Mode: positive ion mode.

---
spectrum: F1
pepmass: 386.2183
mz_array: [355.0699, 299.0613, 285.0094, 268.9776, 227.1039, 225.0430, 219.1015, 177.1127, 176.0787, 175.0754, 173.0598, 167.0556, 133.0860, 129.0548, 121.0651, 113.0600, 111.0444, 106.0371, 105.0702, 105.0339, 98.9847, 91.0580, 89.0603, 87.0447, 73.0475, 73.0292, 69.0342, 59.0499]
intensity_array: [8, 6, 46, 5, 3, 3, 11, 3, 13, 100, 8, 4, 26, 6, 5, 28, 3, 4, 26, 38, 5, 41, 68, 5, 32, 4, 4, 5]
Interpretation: Low-mass fragments fit 113.0600 C6H9O2+, 105.0702 C8H9+, 89.0603 C4H9O2+, 87.0447 C4H7O2+, 59.0499 C3H7O+. RT 681 s.

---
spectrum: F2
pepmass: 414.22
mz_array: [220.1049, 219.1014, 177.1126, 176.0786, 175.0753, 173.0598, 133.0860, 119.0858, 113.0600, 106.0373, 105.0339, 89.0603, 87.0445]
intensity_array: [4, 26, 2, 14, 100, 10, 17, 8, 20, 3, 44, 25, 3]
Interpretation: Low-mass fragments fit 119.0858 C9H11+, 113.0600 C6H9O2+, 89.0603 C4H9O2+. RT 680 s.

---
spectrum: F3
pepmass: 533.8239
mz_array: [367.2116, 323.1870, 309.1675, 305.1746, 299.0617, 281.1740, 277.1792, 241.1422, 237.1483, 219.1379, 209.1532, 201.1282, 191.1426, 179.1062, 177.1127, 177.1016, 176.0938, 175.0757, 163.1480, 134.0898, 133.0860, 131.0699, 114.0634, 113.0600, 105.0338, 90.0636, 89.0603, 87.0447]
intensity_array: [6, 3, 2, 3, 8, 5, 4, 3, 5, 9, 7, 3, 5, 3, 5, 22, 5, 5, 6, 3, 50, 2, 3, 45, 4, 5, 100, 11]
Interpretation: Low-mass fragments fit 113.0600 C6H9O2+, 89.0603 C4H9O2+, 87.0447 C4H7O2+. RT 681 s.

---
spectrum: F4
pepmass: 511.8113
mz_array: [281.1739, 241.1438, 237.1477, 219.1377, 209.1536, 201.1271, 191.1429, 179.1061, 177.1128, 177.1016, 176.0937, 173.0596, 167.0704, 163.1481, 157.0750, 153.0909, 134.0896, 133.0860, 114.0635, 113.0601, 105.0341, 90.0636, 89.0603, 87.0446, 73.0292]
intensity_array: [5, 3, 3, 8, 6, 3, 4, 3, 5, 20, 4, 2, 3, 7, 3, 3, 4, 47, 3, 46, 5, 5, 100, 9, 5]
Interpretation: Low-mass fragments fit 113.0601 C6H9O2+, 89.0603 C4H9O2+, 87.0446 C4H7O2+. RT 677 s.

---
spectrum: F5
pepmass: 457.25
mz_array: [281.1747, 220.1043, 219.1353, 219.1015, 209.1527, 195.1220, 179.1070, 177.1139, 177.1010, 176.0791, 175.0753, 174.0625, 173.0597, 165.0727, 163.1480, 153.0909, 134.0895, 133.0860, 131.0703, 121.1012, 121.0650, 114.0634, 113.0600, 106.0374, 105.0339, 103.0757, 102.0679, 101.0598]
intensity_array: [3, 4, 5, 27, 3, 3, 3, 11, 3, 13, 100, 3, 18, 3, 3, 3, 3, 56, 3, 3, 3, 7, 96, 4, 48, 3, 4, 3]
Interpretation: Low-mass fragments fit 113.0600 C6H9O2+. RT 678 s.

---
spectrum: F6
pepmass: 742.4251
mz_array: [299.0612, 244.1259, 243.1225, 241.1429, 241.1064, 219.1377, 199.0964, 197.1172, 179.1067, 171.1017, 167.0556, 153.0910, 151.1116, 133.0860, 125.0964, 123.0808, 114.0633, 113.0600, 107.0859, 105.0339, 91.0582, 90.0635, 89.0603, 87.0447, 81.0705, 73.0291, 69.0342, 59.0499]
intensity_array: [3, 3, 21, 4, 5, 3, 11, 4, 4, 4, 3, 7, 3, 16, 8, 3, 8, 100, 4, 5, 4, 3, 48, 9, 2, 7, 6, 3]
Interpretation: Low-mass fragments fit 125.0964 C8H13O+, 113.0600 C6H9O2+, 89.0603 C4H9O2+, 87.0447 C4H7O2+, 73.0291 C3H5O2+, 69.0342 C4H5O+. RT 681 s.

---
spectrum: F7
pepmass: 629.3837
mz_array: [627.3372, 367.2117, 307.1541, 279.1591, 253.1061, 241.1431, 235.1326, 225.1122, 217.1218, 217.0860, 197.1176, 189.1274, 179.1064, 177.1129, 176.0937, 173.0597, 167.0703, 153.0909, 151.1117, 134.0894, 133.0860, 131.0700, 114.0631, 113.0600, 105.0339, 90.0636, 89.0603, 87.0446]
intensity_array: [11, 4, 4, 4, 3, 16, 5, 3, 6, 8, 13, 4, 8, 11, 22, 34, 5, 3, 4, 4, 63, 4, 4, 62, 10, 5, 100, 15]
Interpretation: Low-mass fragments fit 113.0600 C6H9O2+, 89.0603 C4H9O2+, 87.0446 C4H7O2+. RT 679 s.

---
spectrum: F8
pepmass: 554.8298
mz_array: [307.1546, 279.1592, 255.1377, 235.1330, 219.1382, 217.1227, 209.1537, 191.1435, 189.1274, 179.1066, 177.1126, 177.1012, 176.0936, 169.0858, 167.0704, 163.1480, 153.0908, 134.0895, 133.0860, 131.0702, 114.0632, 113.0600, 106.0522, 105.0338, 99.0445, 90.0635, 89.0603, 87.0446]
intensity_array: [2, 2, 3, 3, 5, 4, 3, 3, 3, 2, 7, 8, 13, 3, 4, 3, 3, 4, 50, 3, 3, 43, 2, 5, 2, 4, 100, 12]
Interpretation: Low-mass fragments fit 113.0600 C6H9O2+, 89.0603 C4H9O2+, 87.0446 C4H7O2+. RT 674 s.

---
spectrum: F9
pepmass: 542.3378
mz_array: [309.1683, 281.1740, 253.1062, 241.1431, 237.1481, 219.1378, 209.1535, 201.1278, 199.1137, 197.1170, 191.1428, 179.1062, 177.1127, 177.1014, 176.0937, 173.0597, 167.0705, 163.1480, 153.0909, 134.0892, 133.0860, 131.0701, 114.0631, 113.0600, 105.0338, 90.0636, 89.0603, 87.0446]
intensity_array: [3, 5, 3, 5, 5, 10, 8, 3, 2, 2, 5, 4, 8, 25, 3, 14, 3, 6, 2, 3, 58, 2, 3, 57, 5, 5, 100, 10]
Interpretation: Low-mass fragments fit 113.0600 C6H9O2+, 89.0603 C4H9O2+, 87.0446 C4H7O2+. RT 677 s.

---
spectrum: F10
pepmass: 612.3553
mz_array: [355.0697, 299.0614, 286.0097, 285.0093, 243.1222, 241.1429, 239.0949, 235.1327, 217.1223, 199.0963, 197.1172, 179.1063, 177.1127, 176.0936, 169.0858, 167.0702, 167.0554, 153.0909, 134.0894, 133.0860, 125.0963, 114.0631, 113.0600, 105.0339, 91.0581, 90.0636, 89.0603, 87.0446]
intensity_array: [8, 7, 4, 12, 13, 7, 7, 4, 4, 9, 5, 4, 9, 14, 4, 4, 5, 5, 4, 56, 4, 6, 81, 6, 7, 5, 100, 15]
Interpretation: Low-mass fragments fit 113.0600 C6H9O2+, 89.0603 C4H9O2+, 87.0446 C4H7O2+. RT 680 s.

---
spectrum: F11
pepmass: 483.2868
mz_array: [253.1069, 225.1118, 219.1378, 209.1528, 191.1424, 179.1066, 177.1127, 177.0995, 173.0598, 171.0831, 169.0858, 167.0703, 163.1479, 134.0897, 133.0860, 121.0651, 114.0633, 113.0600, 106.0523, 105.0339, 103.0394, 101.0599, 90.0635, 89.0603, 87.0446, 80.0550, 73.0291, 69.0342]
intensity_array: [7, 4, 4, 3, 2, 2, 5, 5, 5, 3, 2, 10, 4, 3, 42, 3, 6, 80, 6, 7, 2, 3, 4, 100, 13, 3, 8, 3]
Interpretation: Low-mass fragments fit 113.0600 C6H9O2+, 89.0603 C4H9O2+, 87.0446 C4H7O2+, 73.0291 C3H5O2+. RT 679 s.

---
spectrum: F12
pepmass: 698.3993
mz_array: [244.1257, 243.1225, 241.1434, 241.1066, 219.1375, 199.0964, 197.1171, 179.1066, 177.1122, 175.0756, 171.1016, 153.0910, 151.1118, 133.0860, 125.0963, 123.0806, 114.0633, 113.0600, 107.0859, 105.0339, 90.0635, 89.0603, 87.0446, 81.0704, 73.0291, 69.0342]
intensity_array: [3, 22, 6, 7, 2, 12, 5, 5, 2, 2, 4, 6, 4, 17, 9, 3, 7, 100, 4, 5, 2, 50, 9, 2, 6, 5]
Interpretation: Low-mass fragments fit 113.0600 C6H9O2+, 89.0603 C4H9O2+, 87.0446 C4H7O2+, 73.0291 C3H5O2+, 69.0342 C4H5O+. RT 677 s.

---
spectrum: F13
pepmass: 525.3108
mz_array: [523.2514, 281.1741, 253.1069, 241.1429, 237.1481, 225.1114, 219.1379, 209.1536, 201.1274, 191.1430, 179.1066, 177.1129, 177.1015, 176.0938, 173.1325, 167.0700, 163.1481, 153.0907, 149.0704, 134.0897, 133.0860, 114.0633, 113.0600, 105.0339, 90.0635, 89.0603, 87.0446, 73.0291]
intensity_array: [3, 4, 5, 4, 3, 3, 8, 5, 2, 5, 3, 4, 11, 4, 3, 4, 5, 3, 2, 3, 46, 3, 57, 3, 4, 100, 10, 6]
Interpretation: Low-mass fragments fit 113.0600 C6H9O2+, 89.0603 C4H9O2+, 87.0446 C4H7O2+, 73.0291 C3H5O2+. RT 674 s.

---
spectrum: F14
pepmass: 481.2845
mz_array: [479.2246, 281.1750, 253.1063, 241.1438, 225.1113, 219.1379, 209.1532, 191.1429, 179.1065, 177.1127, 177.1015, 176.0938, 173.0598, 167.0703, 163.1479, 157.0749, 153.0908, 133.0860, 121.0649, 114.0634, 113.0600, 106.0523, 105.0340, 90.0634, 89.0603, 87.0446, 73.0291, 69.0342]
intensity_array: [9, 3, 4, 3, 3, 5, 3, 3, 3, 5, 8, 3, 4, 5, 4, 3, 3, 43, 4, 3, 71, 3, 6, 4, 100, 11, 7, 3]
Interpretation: Low-mass fragments fit 113.0600 C6H9O2+, 89.0603 C4H9O2+, 87.0446 C4H7O2+, 73.0291 C3H5O2+. RT 680 s.

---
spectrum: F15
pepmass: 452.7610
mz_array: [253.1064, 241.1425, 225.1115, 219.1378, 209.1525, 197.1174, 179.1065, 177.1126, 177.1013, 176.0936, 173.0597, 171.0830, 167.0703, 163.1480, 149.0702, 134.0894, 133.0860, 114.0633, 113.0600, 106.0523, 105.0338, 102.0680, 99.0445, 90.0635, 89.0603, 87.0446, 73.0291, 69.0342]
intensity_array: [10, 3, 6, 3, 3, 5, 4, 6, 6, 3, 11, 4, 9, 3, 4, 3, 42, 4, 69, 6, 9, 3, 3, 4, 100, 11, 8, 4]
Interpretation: Low-mass fragments fit 113.0600 C6H9O2+, 89.0603 C4H9O2+, 87.0446 C4H7O2+, 73.0291 C3H5O2+. RT 678 s.

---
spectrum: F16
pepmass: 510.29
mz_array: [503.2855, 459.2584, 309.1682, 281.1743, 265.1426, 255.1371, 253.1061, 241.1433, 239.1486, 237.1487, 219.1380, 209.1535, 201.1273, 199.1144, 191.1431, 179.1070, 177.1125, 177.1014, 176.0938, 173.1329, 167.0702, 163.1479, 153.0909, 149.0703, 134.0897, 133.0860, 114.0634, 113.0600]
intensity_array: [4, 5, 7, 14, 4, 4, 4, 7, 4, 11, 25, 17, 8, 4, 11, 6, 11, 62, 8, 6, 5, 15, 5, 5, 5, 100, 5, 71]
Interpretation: Low-mass fragments fit 173.1329 C13H17+, 113.0600 C6H9O2+. RT 675 s.

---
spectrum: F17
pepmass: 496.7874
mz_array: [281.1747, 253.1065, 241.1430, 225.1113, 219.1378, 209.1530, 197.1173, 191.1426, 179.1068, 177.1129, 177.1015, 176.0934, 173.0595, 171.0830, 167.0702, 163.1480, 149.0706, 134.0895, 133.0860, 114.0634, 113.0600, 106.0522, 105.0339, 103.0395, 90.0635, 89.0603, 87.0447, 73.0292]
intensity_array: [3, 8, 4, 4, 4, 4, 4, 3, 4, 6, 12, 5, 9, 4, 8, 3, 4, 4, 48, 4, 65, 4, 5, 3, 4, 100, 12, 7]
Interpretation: Low-mass fragments fit 113.0600 C6H9O2+, 89.0603 C4H9O2+, 87.0447 C4H7O2+, 73.0292 C3H5O2+. RT 679 s.

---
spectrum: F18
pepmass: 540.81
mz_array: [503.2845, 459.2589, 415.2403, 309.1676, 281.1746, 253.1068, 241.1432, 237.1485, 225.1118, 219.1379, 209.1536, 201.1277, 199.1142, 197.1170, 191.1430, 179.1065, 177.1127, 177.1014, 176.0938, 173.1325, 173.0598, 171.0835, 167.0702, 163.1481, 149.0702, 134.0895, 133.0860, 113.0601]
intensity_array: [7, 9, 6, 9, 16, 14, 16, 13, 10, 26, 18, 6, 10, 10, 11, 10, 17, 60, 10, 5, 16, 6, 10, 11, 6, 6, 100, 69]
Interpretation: Low-mass fragments fit 173.1325 C13H17+, 113.0601 C6H9O2+. RT 677 s.

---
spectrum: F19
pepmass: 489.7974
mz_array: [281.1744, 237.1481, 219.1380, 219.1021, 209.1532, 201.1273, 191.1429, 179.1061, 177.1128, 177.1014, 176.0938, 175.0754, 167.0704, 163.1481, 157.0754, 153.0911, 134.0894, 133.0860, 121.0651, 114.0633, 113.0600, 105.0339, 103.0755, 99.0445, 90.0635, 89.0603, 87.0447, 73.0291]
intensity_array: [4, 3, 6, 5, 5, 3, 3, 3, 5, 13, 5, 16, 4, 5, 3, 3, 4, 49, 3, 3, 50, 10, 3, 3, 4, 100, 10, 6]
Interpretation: Low-mass fragments fit 113.0600 C6H9O2+, 89.0603 C4H9O2+, 87.0447 C4H7O2+, 73.0291 C3H5O2+. RT 679 s.

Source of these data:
Sample origin: Theonella swinhoei
MS platform: Q Exactive
Preparation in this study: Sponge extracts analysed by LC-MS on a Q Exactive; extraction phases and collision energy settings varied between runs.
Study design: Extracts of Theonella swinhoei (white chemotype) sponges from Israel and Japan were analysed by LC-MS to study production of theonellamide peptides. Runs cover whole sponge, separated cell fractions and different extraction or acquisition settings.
Data set: Theonella swinhoei (white chemotype)
Repository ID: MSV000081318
